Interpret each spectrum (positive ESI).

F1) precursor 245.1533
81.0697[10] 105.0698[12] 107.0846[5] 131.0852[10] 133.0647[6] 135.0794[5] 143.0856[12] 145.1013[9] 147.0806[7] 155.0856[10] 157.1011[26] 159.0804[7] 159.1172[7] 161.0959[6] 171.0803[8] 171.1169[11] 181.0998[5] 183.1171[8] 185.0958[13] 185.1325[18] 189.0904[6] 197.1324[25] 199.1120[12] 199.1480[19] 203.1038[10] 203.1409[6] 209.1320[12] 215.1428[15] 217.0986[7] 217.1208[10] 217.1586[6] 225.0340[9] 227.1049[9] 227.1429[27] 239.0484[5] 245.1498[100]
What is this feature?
Neutral losses: H2O to 227.1429, CH2O to 215.1428, CH2O2 to 199.1480, C2H4O2 to 185.1325. Ranked ion formulas (unconfirmed): C16H21O2+, score 0.96. Assuming C16H21O2+: fragments: 227.1429 C16H19O+, 199.1480 C15H19+, 197.1324 C15H17+, 157.1011 C12H13+. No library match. RT = 686 s

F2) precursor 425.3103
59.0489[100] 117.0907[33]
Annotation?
Fragments: 117.0907 C6H13O2+, 59.0489 C3H7O+. [M+H]+ of C21H44O8, probably PPG (7), CC(O)COC(C)COC(C)COC(C)COC(C)COC(C)COC(C)CO. Likely class: Organooxygen compounds. (p = 0.81). RT = 690 s.
Ranked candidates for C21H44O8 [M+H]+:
PPG (7), CC(O)COC(C)COC(C)COC(C)COC(C)COC(C)COC(C)CO 0.81
something else 0.19

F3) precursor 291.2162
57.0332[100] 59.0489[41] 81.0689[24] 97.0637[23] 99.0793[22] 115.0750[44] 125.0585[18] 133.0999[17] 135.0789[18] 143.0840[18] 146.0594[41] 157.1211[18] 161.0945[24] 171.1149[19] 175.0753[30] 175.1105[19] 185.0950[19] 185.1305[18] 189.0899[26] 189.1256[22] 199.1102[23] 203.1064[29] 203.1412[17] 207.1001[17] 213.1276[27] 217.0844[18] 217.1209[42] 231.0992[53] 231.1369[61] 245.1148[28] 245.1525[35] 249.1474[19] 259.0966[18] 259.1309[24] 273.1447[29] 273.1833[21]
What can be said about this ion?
Ion formula probably C15H31O5+. A better scan would help confirm this. RT = 695 s

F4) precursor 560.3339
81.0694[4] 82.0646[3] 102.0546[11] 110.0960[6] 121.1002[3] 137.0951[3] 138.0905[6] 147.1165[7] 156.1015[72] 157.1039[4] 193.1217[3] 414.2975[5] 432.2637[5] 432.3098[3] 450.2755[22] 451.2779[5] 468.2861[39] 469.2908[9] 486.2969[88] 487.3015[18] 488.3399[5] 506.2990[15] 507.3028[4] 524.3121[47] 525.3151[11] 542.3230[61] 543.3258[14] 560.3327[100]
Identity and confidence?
Neutral losses: H2O to 542.3230, 2 H2O to 524.3121. Low-mass fragments fit 156.1015 C8H14NO2+, 147.1165 C11H15+, 110.0960 C7H12N+, 102.0546 C4H8NO2+. No formula scored well. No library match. RT = 695 s

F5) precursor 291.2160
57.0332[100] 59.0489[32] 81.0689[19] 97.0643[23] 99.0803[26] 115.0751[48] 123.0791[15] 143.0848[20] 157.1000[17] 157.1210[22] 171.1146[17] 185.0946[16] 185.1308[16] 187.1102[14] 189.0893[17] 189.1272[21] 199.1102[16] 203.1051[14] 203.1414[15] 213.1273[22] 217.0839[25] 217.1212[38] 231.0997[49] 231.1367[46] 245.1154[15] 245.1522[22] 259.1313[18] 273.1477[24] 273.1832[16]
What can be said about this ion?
Assigned ions: 115.0751 C6H11O2+, 99.0803 C6H11O+, 59.0489 C3H7O+, 57.0332 C3H5O+. C15H31O5+; most likely C15H30O5 as [M+H]+. No structure assigned. RT = 696 s

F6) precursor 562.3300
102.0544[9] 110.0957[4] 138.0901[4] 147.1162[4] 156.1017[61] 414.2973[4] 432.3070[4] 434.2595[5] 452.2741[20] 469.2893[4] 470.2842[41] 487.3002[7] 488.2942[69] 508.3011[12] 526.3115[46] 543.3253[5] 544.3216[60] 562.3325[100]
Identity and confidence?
Low-mass fragments fit 156.1017 C8H14NO2+, 147.1162 C11H15+, 110.0957 C7H12N+, 102.0544 C4H8NO2+. No formula scored well. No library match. RT = 700 s

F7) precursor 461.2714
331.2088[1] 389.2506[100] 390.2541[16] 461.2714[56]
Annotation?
C21H42NaO9+; most likely C21H42O9 as [M+Na]+. No structure assigned. (p = 0.78). RT = 701 s.
Ranked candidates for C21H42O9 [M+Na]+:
CC(O)COC(C)COC(C)COC(C)COC(C)COC(C)COCCC(=O)O 0.24
CC(O)COC(C)COC(C)COC(C)COC(C)COC(C)COC(C)C(=O)O (in silico) 0.11
something else 0.65

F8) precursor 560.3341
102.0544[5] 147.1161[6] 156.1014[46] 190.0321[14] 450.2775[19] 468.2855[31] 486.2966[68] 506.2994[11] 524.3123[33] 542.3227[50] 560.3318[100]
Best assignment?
Neutral losses: H2O to 542.3227, 2 H2O to 524.3123. Low-mass fragments fit 156.1014 C8H14NO2+, 147.1161 C11H15+, 102.0544 C4H8NO2+. Ranked ion formulas (unconfirmed): C33H47NNaO5+, score 0.21. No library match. RT = 703 s

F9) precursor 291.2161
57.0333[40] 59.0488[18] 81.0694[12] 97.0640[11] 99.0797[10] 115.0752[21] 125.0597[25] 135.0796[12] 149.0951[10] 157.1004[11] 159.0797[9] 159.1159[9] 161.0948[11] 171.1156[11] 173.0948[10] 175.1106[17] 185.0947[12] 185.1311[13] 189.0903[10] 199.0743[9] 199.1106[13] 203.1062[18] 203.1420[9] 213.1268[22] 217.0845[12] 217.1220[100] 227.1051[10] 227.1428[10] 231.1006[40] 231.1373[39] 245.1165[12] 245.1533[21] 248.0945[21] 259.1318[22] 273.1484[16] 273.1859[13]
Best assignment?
Ion formula C15H31O5+; adduct and structure open. A better scan would help confirm this. RT = 704 s

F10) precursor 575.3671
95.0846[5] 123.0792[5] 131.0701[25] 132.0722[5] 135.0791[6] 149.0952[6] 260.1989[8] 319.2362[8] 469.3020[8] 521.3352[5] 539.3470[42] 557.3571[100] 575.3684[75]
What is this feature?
Neutral losses: H2O to 557.3571. Fragment formulas: 557.3571 C32H49N2O6+, 539.3470 C32H47N2O5+. Ion formula probably C32H51N2O7+. (p = 0.63). RT = 704 s

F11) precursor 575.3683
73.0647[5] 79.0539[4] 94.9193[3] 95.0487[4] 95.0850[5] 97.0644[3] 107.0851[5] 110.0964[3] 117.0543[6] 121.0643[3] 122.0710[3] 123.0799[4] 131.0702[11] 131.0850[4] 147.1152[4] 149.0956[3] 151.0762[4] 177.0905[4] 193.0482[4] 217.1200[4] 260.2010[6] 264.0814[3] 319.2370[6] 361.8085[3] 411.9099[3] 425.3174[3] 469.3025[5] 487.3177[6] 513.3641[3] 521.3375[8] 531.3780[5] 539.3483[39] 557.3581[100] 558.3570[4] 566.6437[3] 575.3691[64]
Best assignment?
Neutral losses: H2O to 557.3581. Ion formula probably C32H51N2O7+. A better scan would help confirm this. (p = 0.80). RT = 706 s

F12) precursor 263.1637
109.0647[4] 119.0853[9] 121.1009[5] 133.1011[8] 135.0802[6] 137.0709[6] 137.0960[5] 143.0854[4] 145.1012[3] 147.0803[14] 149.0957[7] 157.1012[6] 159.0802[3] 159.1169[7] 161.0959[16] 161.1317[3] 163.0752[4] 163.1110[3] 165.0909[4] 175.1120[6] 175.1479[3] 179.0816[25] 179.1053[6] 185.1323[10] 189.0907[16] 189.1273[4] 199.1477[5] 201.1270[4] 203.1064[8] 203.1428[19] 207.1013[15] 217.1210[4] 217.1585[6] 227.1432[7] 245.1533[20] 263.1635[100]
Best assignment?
Neutral losses: H2O to 245.1533, 2 H2O to 227.1432, C4H8 to 207.1013, C2H4O2 to 203.1428. Main product ions: 245.1533 C16H21O2+, 203.1428 C14H19O+, 161.0959 C11H13O+. Ion formula C16H23O3+; adduct and structure open. (p = 1.00). RT = 709 s

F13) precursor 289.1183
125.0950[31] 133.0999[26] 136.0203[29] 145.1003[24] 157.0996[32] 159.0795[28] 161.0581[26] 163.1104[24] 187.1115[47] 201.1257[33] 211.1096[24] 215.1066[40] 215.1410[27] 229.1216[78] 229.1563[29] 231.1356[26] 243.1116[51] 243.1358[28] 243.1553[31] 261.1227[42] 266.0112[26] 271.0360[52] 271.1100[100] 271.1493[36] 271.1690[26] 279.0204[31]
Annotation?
Neutral losses: CO to 261.1227, CH2O2 to 243.1116. Ion formula probably C15H17N2O4+. A better scan would help confirm this. RT = 719 s

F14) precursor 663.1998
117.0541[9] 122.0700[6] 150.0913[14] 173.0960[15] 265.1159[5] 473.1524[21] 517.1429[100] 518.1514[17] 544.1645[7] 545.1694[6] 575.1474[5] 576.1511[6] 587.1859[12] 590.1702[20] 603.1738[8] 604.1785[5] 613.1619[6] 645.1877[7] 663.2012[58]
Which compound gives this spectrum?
Neutral losses: C6H10O4 to 517.1429. Low-mass fragments fit 150.0913 C9H12NO+, 117.0541 C5H9O3+. No formula scored well. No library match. RT = 731 s

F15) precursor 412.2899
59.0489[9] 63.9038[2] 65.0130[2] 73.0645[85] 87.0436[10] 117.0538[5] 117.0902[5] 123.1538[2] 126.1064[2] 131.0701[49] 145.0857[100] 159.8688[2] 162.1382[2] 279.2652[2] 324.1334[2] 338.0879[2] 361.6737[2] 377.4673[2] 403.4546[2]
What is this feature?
Assigned ions: 145.0857 C7H13O3+, 73.0645 C4H9O+. Ion formula probably C19H42NO8+. (p = 0.81). RT = 742 s

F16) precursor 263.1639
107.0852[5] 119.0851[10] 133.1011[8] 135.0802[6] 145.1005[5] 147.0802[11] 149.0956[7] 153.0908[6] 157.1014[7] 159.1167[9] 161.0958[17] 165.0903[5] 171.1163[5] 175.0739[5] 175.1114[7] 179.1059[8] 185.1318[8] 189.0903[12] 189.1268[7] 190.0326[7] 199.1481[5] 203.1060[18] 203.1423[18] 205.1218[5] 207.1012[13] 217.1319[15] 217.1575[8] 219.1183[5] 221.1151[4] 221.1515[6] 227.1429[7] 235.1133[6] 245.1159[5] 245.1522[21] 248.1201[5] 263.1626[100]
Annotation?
Neutral losses: H2O to 245.1522, CH2O2 to 217.1575, C4H8 to 207.1012, C2H4O2 to 203.1423. Peaks explained: 245.1522 C16H21O2+, 203.1060 C13H15O2+. C16H23O3+; most likely C16H22O3 as [M+H]+. No structure assigned. (p = 0.85). RT = 755 s

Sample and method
Source given for the study: environmental samples
Mass spectrometer: Q Exactive
Preparation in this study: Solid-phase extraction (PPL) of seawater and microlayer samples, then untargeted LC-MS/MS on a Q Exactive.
Material: dissolved organic matter
Extract: solid-phase extraction (PPL)
Setting: seaspray mesocosm
Data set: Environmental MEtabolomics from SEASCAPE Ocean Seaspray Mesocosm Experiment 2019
